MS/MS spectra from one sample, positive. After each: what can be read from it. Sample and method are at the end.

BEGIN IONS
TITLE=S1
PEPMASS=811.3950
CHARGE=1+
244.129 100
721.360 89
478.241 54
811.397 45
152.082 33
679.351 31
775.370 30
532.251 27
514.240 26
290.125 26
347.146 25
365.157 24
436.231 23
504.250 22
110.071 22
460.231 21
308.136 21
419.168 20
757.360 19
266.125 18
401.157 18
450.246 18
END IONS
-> Precursor loses 3 H2O to 757.360, C5H8O4 to 679.351. Low-mass fragments fit 152.082 C7H10N3O+, 110.071 C5H8N3+. Possible markers: 110.071 (histidine immonium). Formula: undetermined. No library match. Retention 2.4 min.

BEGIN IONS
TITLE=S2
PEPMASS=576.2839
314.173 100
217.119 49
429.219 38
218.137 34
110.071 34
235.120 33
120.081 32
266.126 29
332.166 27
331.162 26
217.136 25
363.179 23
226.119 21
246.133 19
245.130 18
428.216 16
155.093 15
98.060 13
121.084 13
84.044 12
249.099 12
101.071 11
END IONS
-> Tentatively NC(=O)CCC(NC(=O)C1CCCN1C(=O)C1CCCN1C(=O)C(N)Cc1ccccc1)C(=O)NC(CO)C(=O)O or a related isomer (C27H38N6O8, [M+H]+). The selected precursor is its M+1 isotope peak. Retention 2.4 min.

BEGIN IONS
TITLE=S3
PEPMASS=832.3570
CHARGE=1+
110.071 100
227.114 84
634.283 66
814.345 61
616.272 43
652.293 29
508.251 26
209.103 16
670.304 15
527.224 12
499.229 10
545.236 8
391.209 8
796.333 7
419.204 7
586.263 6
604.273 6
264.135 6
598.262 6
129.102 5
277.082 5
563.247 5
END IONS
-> Precursor loses H2O to 814.345, C6H10O5 to 670.304, C6H12O6 to 652.293, C12H20O10 to 508.251. Low-mass fragments fit 110.071 C5H8N3+. Possible markers: 110.071 (histidine immonium). Formula: undetermined. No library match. Retention 2.4 min.

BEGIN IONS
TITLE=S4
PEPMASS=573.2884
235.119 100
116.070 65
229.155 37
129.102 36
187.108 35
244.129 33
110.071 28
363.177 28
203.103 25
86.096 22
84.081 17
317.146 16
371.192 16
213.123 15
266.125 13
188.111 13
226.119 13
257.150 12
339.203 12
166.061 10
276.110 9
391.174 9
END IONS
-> Likely formula C24H40N6O10 ([M+H]+, ion C24H41N6O10+). This scan alone may not settle the call. Retention 2.4 min.
Fragment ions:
84.081 C5H10N+
86.096 C5H12N+
110.071 C5H8N3+
116.070 C5H10NO2+
129.102 C6H13N2O+
166.061 C7H8N3O2+
187.108 C8H15N2O3+
203.103 C8H15N2O4+
213.123 C10H17N2O3+
226.119 C10H16N3O3+
229.155 C11H21N2O3+
235.119 C11H15N4O2+
244.129 C10H18N3O4+
257.150 C12H21N2O4+
266.125 C11H16N5O3+
276.110 C12H14N5O3+

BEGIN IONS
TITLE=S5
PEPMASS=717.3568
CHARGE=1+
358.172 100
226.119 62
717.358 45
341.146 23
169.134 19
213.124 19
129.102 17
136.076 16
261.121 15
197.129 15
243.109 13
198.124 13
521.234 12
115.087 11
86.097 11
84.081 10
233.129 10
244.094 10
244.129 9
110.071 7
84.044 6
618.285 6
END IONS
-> Ion formula probably C33H49N8O10+. Retention 2.5 min.
Fragment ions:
84.044 C4H6NO+
84.081 C5H10N+
86.097 C5H12N+
110.071 C5H8N3+
115.087 C5H11N2O+
129.102 C6H13N2O+
136.076 C8H10NO+
169.134 C9H17N2O+
197.129 C10H17N2O2+
198.124 C9H16N3O2+
213.124 C10H17N2O3+
226.119 C10H16N3O3+
233.129 C13H17N2O2+
244.129 C10H18N3O4+
261.121 C10H13N8O+
521.234 C23H33N6O8+ (loss of C10H16N2O2)
717.358 C33H49N8O10+ precursor

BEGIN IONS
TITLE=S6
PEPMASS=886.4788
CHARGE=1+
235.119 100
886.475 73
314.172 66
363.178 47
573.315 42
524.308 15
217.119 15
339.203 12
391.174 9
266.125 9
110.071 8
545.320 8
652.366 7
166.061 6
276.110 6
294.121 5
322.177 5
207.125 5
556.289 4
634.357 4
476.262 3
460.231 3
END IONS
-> Likely formula C41H63N11O11 ([M+H]+, ion C41H64N11O11+). Likely class: Polypeptides. Retention 2.5 min.
Fragment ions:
110.071 C5H8N3+
166.061 C7H8N3O2+
207.125 C10H15N4O+
217.119 C9H17N2O4+
235.119 C11H15N4O2+
266.125 C11H16N5O3+
276.110 C12H14N5O3+
886.475 C41H64N11O11+ precursor

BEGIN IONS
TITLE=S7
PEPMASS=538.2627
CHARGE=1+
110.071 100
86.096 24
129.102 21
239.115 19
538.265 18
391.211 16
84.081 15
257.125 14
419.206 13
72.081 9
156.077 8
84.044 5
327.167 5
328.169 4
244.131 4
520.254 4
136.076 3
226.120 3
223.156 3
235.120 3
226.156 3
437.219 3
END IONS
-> Likely formula C23H35N7O8 ([M+H]+, ion C23H36N7O8+). Retention 2.5 min.
Fragment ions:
72.081 C4H10N+
84.044 C4H6NO+
84.081 C5H10N+
86.096 C5H12N+
110.071 C5H8N3+
129.102 C6H13N2O+
156.077 C6H10N3O2+
239.115 C10H15N4O3+
244.131 C11H14N7+
538.265 C23H36N7O8+ precursor

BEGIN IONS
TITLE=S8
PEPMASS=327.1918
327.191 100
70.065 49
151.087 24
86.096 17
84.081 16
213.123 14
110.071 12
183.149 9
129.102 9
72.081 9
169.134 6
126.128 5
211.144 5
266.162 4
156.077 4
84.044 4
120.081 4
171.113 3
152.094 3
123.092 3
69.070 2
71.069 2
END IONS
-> Ion formula probably C16H27N2O5+. Retention 2.5 min.
Fragment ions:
69.070 C5H9+
70.065 C4H8N+
72.081 C4H10N+
84.044 C4H6NO+
84.081 C5H10N+
86.096 C5H12N+
120.081 C8H10N+
123.092 C7H11N2+
126.128 C8H16N+
129.102 C6H13N2O+ (loss of C10H14O4)
151.087 C8H11N2O+ (loss of C8H16O4)
169.134 C9H17N2O+ (loss of C7H10O4)
171.113 C8H15N2O2+ (loss of C8H12O3)
183.149 C10H19N2O+ (loss of C6H8O4)
211.144 C11H19N2O2+ (loss of C5H8O3)
213.123 C10H17N2O3+ (loss of C6H10O2)
327.191 C16H27N2O5+ precursor

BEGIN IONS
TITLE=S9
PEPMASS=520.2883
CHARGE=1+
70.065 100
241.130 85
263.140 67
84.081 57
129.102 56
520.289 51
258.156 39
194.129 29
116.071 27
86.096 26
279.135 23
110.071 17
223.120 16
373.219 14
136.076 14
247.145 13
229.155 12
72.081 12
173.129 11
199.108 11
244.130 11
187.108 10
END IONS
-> Ion formula probably C24H38N7O6+. Retention 2.5 min.
Fragment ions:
70.065 C4H8N+
72.081 C4H10N+
84.081 C5H10N+
86.096 C5H12N+
110.071 C5H8N3+
116.071 C5H10NO2+
129.102 C6H13N2O+
136.076 C8H10NO+
173.129 C8H17N2O2+
187.108 C8H15N2O3+
194.129 C10H16N3O+
199.108 C9H15N2O3+
223.120 C10H15N4O2+
229.155 C11H21N2O3+
241.130 C10H17N4O3+
247.145 C14H19N2O2+
258.156 C10H20N5O3+
263.140 C14H19N2O3+
373.219 C15H29N6O5+ (loss of C9H9NO)
520.289 C24H38N7O6+ precursor

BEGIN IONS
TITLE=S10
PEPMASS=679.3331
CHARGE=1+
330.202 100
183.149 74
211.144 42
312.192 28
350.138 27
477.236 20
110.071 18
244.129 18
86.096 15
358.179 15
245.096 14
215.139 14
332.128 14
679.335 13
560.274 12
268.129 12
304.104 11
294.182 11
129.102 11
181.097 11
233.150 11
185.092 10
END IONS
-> Low-mass fragments fit 129.102 C6H13N2O+, 110.071 C5H8N3+, 86.096 C5H12N+. Possible markers: 110.071 (histidine immonium), 86.096 (leucine or isoleucine immonium). Formula: undetermined. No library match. Retention 2.5 min.

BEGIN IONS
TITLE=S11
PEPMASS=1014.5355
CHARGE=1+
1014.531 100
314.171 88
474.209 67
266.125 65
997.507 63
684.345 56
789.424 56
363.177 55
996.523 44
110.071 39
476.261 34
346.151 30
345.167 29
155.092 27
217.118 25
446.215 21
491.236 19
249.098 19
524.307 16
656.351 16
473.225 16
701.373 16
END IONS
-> Precursor loses NH3 to 997.507, H2O to 996.523. Low-mass fragments fit 155.092 C6H11N4O+, 110.071 C5H8N3+. Possible markers: 110.071 (histidine immonium). Formula: undetermined. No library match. Retention 2.5 min.

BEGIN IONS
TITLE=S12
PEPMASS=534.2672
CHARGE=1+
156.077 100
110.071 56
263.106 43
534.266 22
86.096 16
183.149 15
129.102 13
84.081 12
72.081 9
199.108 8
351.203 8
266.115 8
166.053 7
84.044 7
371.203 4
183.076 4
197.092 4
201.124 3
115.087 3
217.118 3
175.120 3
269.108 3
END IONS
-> Ion formula probably C24H36N7O7+. Retention 2.5 min.
Fragment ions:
72.081 C4H10N+
84.044 C4H6NO+
84.081 C5H10N+
86.096 C5H12N+
110.071 C5H8N3+
129.102 C6H13N2O+
156.077 C6H10N3O2+
183.076 C8H11N2O3+
183.149 C10H19N2O+
199.108 C9H15N2O3+
263.106 C18H15O2+
266.115 C13H12N7+
351.203 C17H27N4O4+ (loss of C7H9N3O3)
371.203 C15H27N6O5+ (loss of C9H9NO2)
534.266 C24H36N7O7+ precursor

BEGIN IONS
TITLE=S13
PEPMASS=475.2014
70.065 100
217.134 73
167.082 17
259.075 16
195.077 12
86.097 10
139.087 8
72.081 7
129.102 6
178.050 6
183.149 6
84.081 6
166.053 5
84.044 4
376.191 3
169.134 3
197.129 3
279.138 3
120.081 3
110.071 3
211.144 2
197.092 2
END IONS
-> Ion formula probably C23H31N4O5S+. Retention 2.5 min.
Fragment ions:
70.065 C4H8N+
72.081 C4H10N+
84.081 C5H10N+
86.097 C5H12N+
129.102 C6H13N2O+
139.087 C7H11N2O+
166.053 C5H12NO3S+
167.082 C8H11N2O2+
178.050 C9H8NO3+
183.149 C10H19N2O+
195.077 C9H11N2O3+
217.134 C13H17N2O+

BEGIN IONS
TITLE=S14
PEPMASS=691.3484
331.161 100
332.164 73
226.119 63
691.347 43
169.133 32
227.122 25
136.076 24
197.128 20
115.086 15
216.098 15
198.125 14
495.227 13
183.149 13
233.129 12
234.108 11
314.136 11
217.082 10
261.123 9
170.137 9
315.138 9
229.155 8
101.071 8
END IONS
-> Likely formula C32H47N7O10 ([M+H]+, ion C32H48N7O10+). The selected precursor is its M+1 isotope peak. Retention 2.6 min.

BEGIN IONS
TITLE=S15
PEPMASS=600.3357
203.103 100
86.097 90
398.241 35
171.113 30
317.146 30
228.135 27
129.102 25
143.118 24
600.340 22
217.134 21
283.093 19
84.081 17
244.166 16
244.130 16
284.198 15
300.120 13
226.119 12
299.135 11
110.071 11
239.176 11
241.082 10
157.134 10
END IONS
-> Ion formula probably C26H46N7O9+. Retention 2.6 min.
Fragment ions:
84.081 C5H10N+
86.097 C5H12N+
110.071 C5H8N3+
129.102 C6H13N2O+
143.118 C7H15N2O+
157.134 C8H17N2O+
171.113 C8H15N2O2+
217.134 C13H17N2O+
226.119 C10H16N3O3+
228.135 C10H18N3O3+
239.176 C13H23N2O2+
244.166 C11H22N3O3+
284.198 C14H26N3O3+
299.135 C12H19N4O5+
317.146 C12H21N4O6+
600.340 C26H46N7O9+ precursor

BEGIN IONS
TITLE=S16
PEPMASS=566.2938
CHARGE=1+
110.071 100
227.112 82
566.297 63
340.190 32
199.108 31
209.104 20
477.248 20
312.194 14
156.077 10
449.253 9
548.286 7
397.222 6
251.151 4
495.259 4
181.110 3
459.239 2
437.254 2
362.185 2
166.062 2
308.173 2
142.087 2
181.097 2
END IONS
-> Low-mass fragments fit 110.071 C5H8N3+. Possible markers: 110.071 (histidine immonium). Ranked ion formulas (unconfirmed): C25H40N7O8+ (score 0.09, explains 94%). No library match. Retention 2.6 min.

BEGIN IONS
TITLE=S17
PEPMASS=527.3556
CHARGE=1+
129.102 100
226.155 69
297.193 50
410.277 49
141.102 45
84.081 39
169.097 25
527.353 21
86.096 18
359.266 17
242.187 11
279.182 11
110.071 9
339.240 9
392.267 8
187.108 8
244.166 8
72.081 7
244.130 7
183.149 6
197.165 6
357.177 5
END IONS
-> Ion formula probably C25H47N6O6+. Retention 2.6 min.
Fragment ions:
72.081 C4H10N+
84.081 C5H10N+
86.096 C5H12N+
110.071 C5H8N3+
129.102 C6H13N2O+
141.102 C7H13N2O+
169.097 C8H13N2O2+
183.149 C10H19N2O+
187.108 C8H15N2O3+
197.165 C11H21N2O+
226.155 C11H20N3O2+
242.187 C12H24N3O2+
244.130 C10H18N3O4+
244.166 C11H22N3O3+
279.182 C14H23N4O2+
297.193 C14H25N4O3+
339.240 C17H31N4O3+ (loss of C8H16N2O3)
357.177 C15H25N4O6+ (loss of C10H22N2)
359.266 C17H35N4O4+ (loss of C8H12N2O2)
392.267 C20H34N5O3+ (loss of C5H13NO3)
410.277 C20H36N5O4+ (loss of C5H11NO2)
527.353 C25H47N6O6+ precursor

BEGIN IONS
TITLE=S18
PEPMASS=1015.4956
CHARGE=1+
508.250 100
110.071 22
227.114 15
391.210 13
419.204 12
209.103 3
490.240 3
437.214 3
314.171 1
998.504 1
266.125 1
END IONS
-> Likely formula C22H33N7O7 ([2M+H]+, ion C44H67N14O14+). This ion alone may not settle the call. Retention 2.6 min.
Fragment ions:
110.071 C5H8N3+
227.114 C9H15N4O3+

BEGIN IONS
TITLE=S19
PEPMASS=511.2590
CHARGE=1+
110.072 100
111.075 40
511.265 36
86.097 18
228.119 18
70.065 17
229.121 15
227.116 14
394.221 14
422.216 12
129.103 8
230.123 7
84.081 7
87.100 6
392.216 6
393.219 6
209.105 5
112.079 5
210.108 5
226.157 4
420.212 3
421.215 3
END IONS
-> Low-mass fragments fit 86.097 C5H12N+, 84.081 C5H10N+, 70.065 C4H8N+. Possible markers: 86.097 (leucine or isoleucine immonium), 70.065 (proline immonium). Formula: undetermined. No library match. Retention 2.6 min.

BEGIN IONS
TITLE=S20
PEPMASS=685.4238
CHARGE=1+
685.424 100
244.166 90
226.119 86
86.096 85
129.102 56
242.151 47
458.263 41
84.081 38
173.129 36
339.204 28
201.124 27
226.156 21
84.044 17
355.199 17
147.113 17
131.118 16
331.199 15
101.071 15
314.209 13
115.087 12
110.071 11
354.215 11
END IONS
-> Ion formula probably C31H57N8O9+. This scan alone may not settle the call. Retention 2.6 min.
Fragment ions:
84.044 C4H6NO+
84.081 C5H10N+
86.096 C5H12N+
101.071 C4H9N2O+
110.071 C5H8N3+
115.087 C5H11N2O+
129.102 C6H13N2O+
131.118 C6H15N2O+
147.113 C6H15N2O2+
173.129 C8H17N2O2+
201.124 C9H17N2O3+
226.119 C10H16N3O3+
242.151 C11H20N3O3+
244.166 C11H22N3O3+
314.209 C16H24N7+
458.263 C22H38N2O8+•
685.424 C31H57N8O9+ precursor

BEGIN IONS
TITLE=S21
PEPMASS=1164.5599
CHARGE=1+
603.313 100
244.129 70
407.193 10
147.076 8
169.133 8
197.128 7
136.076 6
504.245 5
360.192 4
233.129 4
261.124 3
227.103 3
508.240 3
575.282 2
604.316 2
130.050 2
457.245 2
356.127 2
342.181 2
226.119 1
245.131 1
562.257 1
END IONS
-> Low-mass fragments fit 169.133 C9H17N2O+, 147.076 C5H11N2O3+, 136.076 C8H10NO+. Formula: undetermined. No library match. Retention 2.6 min.

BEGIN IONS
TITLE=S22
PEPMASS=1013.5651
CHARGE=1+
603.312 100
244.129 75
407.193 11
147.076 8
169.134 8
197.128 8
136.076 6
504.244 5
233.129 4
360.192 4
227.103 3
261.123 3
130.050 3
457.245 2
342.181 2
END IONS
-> Low-mass fragments fit 169.134 C9H17N2O+, 147.076 C5H11N2O3+, 136.076 C8H10NO+. Formula: undetermined. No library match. Retention 2.6 min.

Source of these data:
Sample origin: Escherichia coli
MS platform: Orbitrap ID-X
Sample: extract: XAD resin; medium: LB; method: Orbitrap ID-X LC-MS/MS
Dataset: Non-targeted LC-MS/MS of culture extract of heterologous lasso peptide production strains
